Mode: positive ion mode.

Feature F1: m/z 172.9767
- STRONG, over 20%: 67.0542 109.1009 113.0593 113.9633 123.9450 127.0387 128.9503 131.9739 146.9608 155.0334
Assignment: Likely iron adduct ion: FeC5H6N2Na+. A better scan would help confirm this. tR 21 s.

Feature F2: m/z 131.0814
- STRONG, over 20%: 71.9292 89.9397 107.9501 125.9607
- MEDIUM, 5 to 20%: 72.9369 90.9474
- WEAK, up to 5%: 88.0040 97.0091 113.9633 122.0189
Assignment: Best ion formula, uncertain: C5H11N2O2+. A better scan would help confirm this. Some main peaks are unassigned, so the spectrum may be mixed. tR 13 s.

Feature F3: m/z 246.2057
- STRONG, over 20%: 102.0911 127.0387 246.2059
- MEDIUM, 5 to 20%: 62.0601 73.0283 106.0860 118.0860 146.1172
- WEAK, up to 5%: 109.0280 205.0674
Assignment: Best ion formula, uncertain: C13H28NO3+. tR 18 s.
Possible structures for C13H27NO3 [M+H]+ (probability): CC1(C)CC(O)CC(C)(C)N1CCOCCO (in silico), p=0.13; CC1CC(C)C(CN(CCO)CCO)C(O)C1, p=0.04; other, p=0.83
Peak formulas, by exact mass: 246.2059 = precursor; 146.1172 = C7H16NO2+; 118.0860 = C5H12NO2+; 106.0860 = C4H12NO2+; 102.0911 = C5H12NO+; 73.0283 = C3H5O2+; 62.0601 = C2H8NO+

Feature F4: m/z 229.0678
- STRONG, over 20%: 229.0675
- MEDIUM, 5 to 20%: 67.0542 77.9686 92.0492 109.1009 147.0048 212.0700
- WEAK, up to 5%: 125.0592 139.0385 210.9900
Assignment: Fragments with one fitting formula: 92.0492 C6H6N+, 67.0542 C5H7+. tR 23 s.

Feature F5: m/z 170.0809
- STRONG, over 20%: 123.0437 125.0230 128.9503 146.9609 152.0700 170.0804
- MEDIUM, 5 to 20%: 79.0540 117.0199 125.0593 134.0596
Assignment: Likely formula C8H11NO3 ([M+H]+, ion C8H12NO3+). tR 20 s.
Possible structures for C8H11NO3 [M+H]+ (probability): Norepinephrine, NCC(O)c1ccc(O)c(O)c1, p=0.34; pyridoxine, Cc1ncc(CO)c(CO)c1O, p=0.05; other, p=0.61
Peak formulas, by exact mass: 170.0804 = precursor; 152.0700 = C8H10NO2+; 134.0596 = C8H8NO+; 125.0593 = C7H9O2+; 125.0230 = C6H5O3+; 123.0437 = C7H7O2+; 79.0540 = C6H7+

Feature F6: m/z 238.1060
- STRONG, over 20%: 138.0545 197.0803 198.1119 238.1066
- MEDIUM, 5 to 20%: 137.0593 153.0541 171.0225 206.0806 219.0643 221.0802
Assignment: The ion is C12H16NO4+. A better scan would help confirm this. tR 22 s.
Peak formulas, by exact mass: 238.1066 = precursor; 221.0802 = C12H13O4+; 206.0806 = C11H12NO3+; 197.0803 = C10H13O4+; 153.0541 = C8H9O3+; 138.0545 = C7H8NO2+; 137.0593 = C8H9O2+

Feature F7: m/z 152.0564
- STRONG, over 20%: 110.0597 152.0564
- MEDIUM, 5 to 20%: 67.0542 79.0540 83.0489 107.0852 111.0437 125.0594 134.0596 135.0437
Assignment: Best ion formula, uncertain: C5H6N5O+. tR 20 s.

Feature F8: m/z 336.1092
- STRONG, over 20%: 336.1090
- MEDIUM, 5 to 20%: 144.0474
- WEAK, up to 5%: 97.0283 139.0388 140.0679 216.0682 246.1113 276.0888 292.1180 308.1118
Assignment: Neutral losses: C2H4O2 to 276.0888. Fragments with one fitting formula: 139.0388 C7H7O3+, 97.0283 C5H5O2+. tR 17 s.

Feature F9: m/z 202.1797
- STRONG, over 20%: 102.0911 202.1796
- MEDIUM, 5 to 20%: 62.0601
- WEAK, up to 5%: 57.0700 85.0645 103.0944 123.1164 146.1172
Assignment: [M+H]+ of C11H23NO2, probably 4-Hydroxy-1-(2-hydroxyethyl)-2,2,6,6-tetramethylpiperidine, CC1(C)CC(O)CC(C)(C)N1CCO. tR 16 s.
Possible structures for C11H23NO2 [M+H]+ (probability): 4-Hydroxy-1-(2-hydroxyethyl)-2,2,6,6-tetramethylpiperidine, CC1(C)CC(O)CC(C)(C)N1CCO, p=0.78; 1-(2-hydroxyethyl)-2,2,5,6-tetramethylpiperidin-4-ol, CC1C(O)CC(C)(C)N(CCO)C1C, p=0.04; 1-(2-hydroxyethyl)-2,2,5,5-tetramethylpiperidin-4-ol, CC1(C)CN(CCO)C(C)(C)CC1O, p=0.04; other, p=0.14
Peak formulas, by exact mass: 202.1796 = precursor; 146.1172 = C7H16NO2+; 123.1164 = C9H15+; 102.0911 = C5H12NO+; 85.0645 = C5H9O+; 62.0601 = C2H8NO+

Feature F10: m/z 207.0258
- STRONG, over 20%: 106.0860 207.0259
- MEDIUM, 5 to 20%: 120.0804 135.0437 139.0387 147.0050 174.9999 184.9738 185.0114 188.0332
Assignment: Neutral losses: CH4O to 174.9999, C2H4O2 to 147.0050. Fragments with one fitting formula: 139.0387 C7H7O3+. tR 23 s.

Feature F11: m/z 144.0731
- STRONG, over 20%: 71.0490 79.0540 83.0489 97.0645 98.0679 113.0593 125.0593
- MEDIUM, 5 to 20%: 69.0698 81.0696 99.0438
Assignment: Likely formula C7H10O3 ([M+H]+, ion C7H11O3+). The selected precursor is its M+1 isotope peak. tR 23 s.

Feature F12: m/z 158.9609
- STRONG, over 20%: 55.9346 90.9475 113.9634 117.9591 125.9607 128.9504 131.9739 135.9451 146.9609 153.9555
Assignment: Likely inorganic or metal-containing ion. tR 14 s.

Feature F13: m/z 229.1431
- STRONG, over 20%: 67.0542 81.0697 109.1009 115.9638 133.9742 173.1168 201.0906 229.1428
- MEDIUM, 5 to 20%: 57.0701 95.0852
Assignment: Likely formula C12H20O4 ([M+H]+, ion C12H21O4+). tR 12 s.
Peak formulas, by exact mass: 229.1428 = precursor; 173.1168 = C9H17O3+; 109.1009 = C8H13+; 95.0852 = C7H11+; 81.0697 = C6H9+; 67.0542 = C5H7+; 57.0701 = C4H9+

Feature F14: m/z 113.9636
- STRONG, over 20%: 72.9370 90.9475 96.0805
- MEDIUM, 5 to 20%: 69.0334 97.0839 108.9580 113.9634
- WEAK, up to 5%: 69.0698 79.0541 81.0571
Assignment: Likely iron adduct ion: FeC2H4NO+. A better scan would help confirm this. tR 13 s.

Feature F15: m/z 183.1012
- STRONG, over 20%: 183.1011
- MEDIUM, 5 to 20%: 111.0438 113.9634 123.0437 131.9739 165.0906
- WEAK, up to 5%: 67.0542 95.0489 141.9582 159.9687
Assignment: Likely formula C10H14O3 ([M+H]+, ion C10H15O3+). tR 13 s.
Peak formulas, by exact mass: 183.1011 = precursor; 165.0906 = C10H13O2+; 123.0437 = C7H7O2+; 111.0438 = C6H7O2+; 95.0489 = C6H7O+; 67.0542 = C5H7+

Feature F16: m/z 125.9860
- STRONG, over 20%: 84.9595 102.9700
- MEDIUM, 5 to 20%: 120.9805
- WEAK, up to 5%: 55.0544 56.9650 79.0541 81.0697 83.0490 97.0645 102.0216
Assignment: Likely calcium adduct ion: CaC3H4NO2+. tR 14 s.

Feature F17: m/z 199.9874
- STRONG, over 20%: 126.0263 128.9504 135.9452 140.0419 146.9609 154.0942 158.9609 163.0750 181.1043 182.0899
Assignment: Likely iron adduct ion: FeC5H8N2O3+. A better scan would help confirm this. tR 15 s.

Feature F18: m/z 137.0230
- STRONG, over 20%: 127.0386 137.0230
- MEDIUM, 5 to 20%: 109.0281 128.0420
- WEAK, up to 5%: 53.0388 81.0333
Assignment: The ion is C7H5O3+. tR 19 s.

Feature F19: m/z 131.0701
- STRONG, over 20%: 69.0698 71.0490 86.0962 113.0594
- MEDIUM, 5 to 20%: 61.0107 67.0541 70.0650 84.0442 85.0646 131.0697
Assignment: Neutral losses: H2O to 113.0594, C2H4O2 to 71.0490. Fragments with one fitting formula: 113.0594 C6H9O2+, 85.0646 C5H9O+, 84.0442 C4H6NO+, 71.0490 C4H7O+, 70.0650 C4H8N+, 69.0698 C5H9+, 67.0541 C5H7+. tR 21 s.

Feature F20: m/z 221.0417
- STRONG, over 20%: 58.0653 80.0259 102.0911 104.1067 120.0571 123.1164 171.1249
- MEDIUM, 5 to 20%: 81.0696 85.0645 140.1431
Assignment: Best ion formula, uncertain: C6H14KO6+. Another ion of the same compound would help confirm this. Some main peaks are unassigned, so the spectrum may be mixed. tR 15 s.

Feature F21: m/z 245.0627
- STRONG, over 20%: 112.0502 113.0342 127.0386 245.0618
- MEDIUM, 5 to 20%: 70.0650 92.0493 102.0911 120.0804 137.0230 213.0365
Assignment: Formula candidates: C6H9N6O5+ (65% of fragment height). Fragments with one fitting formula: 113.0342 C4H5N2O2+, 112.0502 C4H6N3O+, 92.0493 C6H6N+, 70.0650 C4H8N+. tR 20 s.

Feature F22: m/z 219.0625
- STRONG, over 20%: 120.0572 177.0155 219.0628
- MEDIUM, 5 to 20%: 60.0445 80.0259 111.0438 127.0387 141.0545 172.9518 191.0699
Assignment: Likely formula C10H12O4 ([M+Na]+, ion C10H12NaO4+). A better scan would help confirm this. tR 19 s.
Peak formulas, by exact mass: 219.0628 = precursor; 177.0155 = C7H6NaO4+; 141.0545 = C7H9O3+; 127.0387 = C6H7O3+; 120.0572 = C8H8O+•; 111.0438 = C6H7O2+; 80.0259 = C5H4O+•

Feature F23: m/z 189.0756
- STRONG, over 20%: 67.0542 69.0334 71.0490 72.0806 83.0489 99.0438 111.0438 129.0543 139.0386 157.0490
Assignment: Neutral losses: CH4O to 157.0490, C2H4O2 to 129.0543. Fragments with one fitting formula: 157.0490 C7H9O4+, 129.0543 C6H9O3+, 111.0438 C6H7O2+, 99.0438 C5H7O2+, 83.0489 C5H7O+, 71.0490 C4H7O+, 69.0334 C4H5O+, 67.0542 C5H7+. tR 21 s.

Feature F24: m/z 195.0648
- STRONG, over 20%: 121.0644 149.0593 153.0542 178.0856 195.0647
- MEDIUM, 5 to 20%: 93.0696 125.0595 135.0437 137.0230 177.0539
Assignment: Likely formula C10H10O4 ([M+H]+, ion C10H11O4+). tR 20 s.
Possible structures for C10H10O4 [M+H]+ (probability): Piperonyl acetate, CC(=O)OCc1ccc2c(c1)OCO2, p=0.10; 3,3a,5,6,7,8b-hexahydrofuro[3,2-b][1]benzofuran-2,8-dione, O=C1CC2OC3=C(C(=O)CCC3)C2O1, p=0.03; other, p=0.87
Peak formulas, by exact mass: 195.0647 = precursor; 177.0539 = C10H9O3+; 153.0542 = C8H9O3+; 149.0593 = C9H9O2+; 137.0230 = C7H5O3+; 135.0437 = C8H7O2+; 125.0595 = C7H9O2+; 121.0644 = C8H9O+; 93.0696 = C7H9+

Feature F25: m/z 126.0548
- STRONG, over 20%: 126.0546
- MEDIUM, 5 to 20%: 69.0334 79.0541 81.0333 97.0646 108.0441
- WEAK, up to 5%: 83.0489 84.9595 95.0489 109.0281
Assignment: Likely formula C6H7NO2 ([M+H]+, ion C6H8NO2+). tR 16 s.
Peak formulas, by exact mass: 126.0546 = precursor; 109.0281 = C6H5O2+; 108.0441 = C6H6NO+; 83.0489 = C5H7O+; 81.0333 = C5H5O+; 69.0334 = C4H5O+

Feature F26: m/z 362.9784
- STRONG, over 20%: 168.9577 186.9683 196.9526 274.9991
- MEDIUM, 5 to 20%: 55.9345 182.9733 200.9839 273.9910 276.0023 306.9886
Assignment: Likely inorganic or metal-containing ion. tR 23 s.

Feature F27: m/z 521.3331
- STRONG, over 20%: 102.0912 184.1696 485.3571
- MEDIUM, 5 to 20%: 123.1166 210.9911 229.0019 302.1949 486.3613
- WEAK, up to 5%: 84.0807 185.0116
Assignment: Best ion formula, uncertain: C30H46N2NaO4+. Another ion of the same compound would help confirm this. tR 18 s.
Peak formulas, by exact mass: 302.1949 = C16H27N2NaO2+•; 184.1696 = C11H22NO+; 123.1166 = C9H15+; 102.0912 = C5H12NO+

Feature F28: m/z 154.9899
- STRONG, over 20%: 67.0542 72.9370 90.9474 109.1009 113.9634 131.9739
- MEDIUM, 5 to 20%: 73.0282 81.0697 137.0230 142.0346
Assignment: Likely iron adduct ion: FeC4H7N2O+. tR 14 s.

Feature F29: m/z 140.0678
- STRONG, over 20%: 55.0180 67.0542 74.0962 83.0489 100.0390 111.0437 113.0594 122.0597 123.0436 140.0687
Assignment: Best ion formula, uncertain: C5H11NNaO2+. Possibly formed in the source. tR 15 s.

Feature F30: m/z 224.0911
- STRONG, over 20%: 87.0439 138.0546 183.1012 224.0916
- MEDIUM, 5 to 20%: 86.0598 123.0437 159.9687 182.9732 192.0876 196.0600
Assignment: Best ion formula, uncertain: C11H14NO4+. Another ion of the same compound would help confirm this. tR 18 s.
Peak formulas, by exact mass: 224.0916 = precursor; 196.0600 = C9H10NO4+; 138.0546 = C7H8NO2+; 123.0437 = C7H7O2+; 87.0439 = C4H7O2+; 86.0598 = C4H8NO+

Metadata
Species: Alternaria
Mass spectrometer: Q Exactive
Extract: ethyl acetate
Material: fungal culture extract
Method: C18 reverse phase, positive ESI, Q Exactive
Time: 3 weeks
Project: Chemical and Genetic Fungal Diversity
MassIVE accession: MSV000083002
